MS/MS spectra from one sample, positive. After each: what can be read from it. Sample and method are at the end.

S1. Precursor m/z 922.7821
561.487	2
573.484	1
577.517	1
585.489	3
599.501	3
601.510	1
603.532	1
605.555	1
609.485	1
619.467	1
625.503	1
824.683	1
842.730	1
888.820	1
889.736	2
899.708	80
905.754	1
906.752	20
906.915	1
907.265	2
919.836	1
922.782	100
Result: Best ion formula, uncertain: C59H104NO6+. RT 596 s.

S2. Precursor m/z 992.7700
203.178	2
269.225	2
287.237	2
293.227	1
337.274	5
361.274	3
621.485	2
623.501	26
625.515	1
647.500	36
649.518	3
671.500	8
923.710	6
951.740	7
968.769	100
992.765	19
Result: Composition C65H102NO6+; not identified further. RT 595 s.

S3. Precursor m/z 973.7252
203.178	4 C15H23+
263.237	2
269.225	4
287.236	3
337.273	18
361.273	3
391.282	1
597.488	4
599.501	31
621.493	2
623.504	100
624.502	1
625.516	3
647.500	29
649.521	1
669.482	1
909.729	1
927.747	15
944.768	59
945.771	2
970.592	1
973.726	98 precursor
Result: Likely formula C63H98O6 ([M+Na]+, ion C63H98NaO6+). Likely class: Glycerolipids. Estimated probability 0.88. RT 597 s.

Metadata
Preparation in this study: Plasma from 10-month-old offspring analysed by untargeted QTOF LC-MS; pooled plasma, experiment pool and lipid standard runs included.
Run type: pooled QC
Project: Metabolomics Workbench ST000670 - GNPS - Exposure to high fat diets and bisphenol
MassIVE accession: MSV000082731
